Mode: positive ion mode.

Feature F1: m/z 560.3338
57.0703/15  59.0494/11  60.0809/15
69.0700/10  86.0964/151 [C5H12N+]  92.0822/12
95.0855/12  104.1070/999 [C5H14NO+]  146.9816/108 [C2H5NaO4P+]
184.0734/199  377.2660/255 [C21H38NaO4+]  501.2585/813 [C23H43NaO8P+]
524.3663/12  560.3370/176 [C26H52NNaO8P+ precursor]
Call: Likely the lipid LPC 18:1;O (C26H52NO8P, [M+Na]+). It comes off at 14.0 min.

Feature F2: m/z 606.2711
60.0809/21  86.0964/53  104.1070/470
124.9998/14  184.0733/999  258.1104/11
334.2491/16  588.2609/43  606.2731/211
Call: Fragments with one fitting formula: 104.1070 C5H14NO+, 86.0964 C5H12N+. Often a marker: 104.1070 (choline); isomers are possible. Ranked ion formulas (unconfirmed): C34H40NO9+ 0.28; C25H45NNaO14+ 0.19. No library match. It comes off at 14.0 min.

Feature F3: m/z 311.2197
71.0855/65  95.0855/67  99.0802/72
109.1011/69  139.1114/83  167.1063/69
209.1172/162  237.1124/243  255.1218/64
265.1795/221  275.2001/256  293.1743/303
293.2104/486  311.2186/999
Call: Losses from the precursor: H2O to 293.2104. Fragments with one fitting formula: 139.1114 C9H15O+, 109.1011 C8H13+, 99.0802 C6H11O+, 95.0855 C7H11+, 71.0855 C5H11+. No confident formula. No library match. It comes off at 14.0 min.

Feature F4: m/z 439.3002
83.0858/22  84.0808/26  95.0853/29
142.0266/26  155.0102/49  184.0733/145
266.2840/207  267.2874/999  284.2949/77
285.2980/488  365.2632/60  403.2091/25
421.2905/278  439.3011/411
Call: Ion formula C21H45NO6P+; adduct and structure open. The selected precursor is its M+1 isotope peak. It comes off at 14.0 min.

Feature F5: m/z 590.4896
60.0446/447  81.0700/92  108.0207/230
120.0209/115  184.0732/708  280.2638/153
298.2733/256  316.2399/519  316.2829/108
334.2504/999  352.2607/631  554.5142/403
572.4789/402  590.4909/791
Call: Losses from the precursor: H2O to 572.4789, HCl to 554.5142. Fragments with one fitting formula: 81.0700 C6H9+, 60.0446 C2H6NO+. Ranked ion formulas (unconfirmed): C33H69NO5P+ 0.48. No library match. It comes off at 14.0 min.

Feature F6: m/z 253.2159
69.0699/154 [C5H9+]  81.0700/362 [C6H9+]  83.0854/280 [C6H11+]
95.0856/426 [C7H11+]  97.1012/146 [C7H13+]  98.9841/193
109.1012/351 [C8H13+]  111.1169/148 [C8H15+]  123.1168/168 [C9H15+]
128.0260/731  171.0318/999  207.2108/242 [C15H27+]
217.1944/321 [C16H25+]  235.2050/231 [C16H27O+]
Call: Ion formula C16H29O2+; adduct and structure open. It comes off at 14.0 min.

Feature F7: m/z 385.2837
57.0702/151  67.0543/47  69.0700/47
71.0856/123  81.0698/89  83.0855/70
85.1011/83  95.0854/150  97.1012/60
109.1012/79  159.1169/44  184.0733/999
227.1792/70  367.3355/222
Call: Fragments with one fitting formula: 109.1012 C8H13+, 97.1012 C7H13+, 95.0854 C7H11+, 85.1011 C6H13+, 83.0855 C6H11+, 81.0698 C6H9+, 71.0856 C5H11+, 57.0702 C4H9+. No confident formula. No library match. It comes off at 14.1 min.

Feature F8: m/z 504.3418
56.0376/15  86.0964/115 [C5H12N+]  104.1070/648 [C5H14NO+]
120.9664/20  146.9818/37  164.0084/16
184.0735/127  185.0769/18  341.3051/27
401.2440/15  443.2520/46  445.2688/999 [C21H43NaO6P+]
461.2635/247  504.3459/263 [C24H52NNaO6P+ precursor]
Call: Likely the lipid LPC O-16:0 (C24H52NO6P, [M+Na]+). It comes off at 14.1 min.

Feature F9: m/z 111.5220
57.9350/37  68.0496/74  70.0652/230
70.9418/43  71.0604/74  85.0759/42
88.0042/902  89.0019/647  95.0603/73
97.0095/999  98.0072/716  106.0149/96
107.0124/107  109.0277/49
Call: No confident formula. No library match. It comes off at 14.1 min.

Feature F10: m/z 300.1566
89.9500/7  92.0784/10  124.8494/8
145.9768/7  171.0052/179  188.0319/186 [C8H7NNaO3+]
189.0152/17  300.1568/999 [C16H23NNaO3+ precursor]
Call: Best ion formula, uncertain: C16H23NNaO3+. Likely class: Benzene and substituted derivatives. It comes off at 14.1 min.
Chance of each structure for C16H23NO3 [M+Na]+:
  2-(2,4,4-trimethylpentan-2-ylcarbamoyl)benzoic acid, CC(C)(C)CC(C)(C)NC(=O)c1ccccc1C(=O)O: 0.12
  none of these: 0.88

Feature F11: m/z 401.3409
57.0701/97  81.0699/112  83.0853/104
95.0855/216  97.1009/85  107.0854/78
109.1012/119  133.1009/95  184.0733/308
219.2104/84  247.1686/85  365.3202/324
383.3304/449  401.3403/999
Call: Losses from the precursor: H2O to 383.3304, 2 H2O to 365.3202. Fragments with one fitting formula: 133.1009 C10H13+, 109.1012 C8H13+, 107.0854 C8H11+, 97.1009 C7H13+, 95.0855 C7H11+, 83.0853 C6H11+, 81.0699 C6H9+, 57.0701 C4H9+. No confident formula. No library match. It comes off at 14.1 min.

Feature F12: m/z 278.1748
57.0702/184 [C4H9+]  71.0856/287 [C5H11+]  91.8588/74
92.0818/157  96.0887/73  136.1204/157
149.0232/999 [C8H5O3+]  150.0267/359  150.1364/92
231.1814/87  260.2106/84  278.1784/244
Call: Best ion formula, uncertain: C16H24NO3+. It comes off at 14.1 min.

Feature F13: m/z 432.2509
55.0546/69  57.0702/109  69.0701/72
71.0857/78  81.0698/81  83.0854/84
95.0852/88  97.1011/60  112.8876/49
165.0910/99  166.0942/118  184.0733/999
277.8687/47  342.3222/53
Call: Fragments with one fitting formula: 97.1011 C7H13+, 95.0852 C7H11+, 83.0854 C6H11+, 81.0698 C6H9+, 71.0857 C5H11+, 69.0701 C5H9+, 57.0702 C4H9+, 55.0546 C4H7+. Ranked ion formulas (unconfirmed): C21H39NO6P+ 0.41. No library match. It comes off at 14.1 min.

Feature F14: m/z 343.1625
57.0703/48 [C4H9+]  77.1025/57  171.0049/65
188.0319/76 [C8H7NNaO3+]  214.0108/159 [C9H5NNaO4+]  231.0373/152 [C9H8N2NaO4+]
253.0691/66  300.1557/360  307.1879/111
326.1356/399 [C17H21NNaO4+]  343.1624/999 [C17H24N2NaO4+ precursor]
Call: Best ion formula, uncertain: C17H24N2NaO4+. It comes off at 14.1 min.

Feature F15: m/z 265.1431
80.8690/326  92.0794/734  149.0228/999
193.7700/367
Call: Ion formula C15H21O4+; adduct and structure open. It comes off at 14.2 min.

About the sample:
Species: Homo sapiens
Method: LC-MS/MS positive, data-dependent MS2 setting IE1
Material: serum (reference material SRM 909c)
Dataset: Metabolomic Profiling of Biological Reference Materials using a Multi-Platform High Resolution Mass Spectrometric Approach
Keywords: Metabolomics, Biofluid
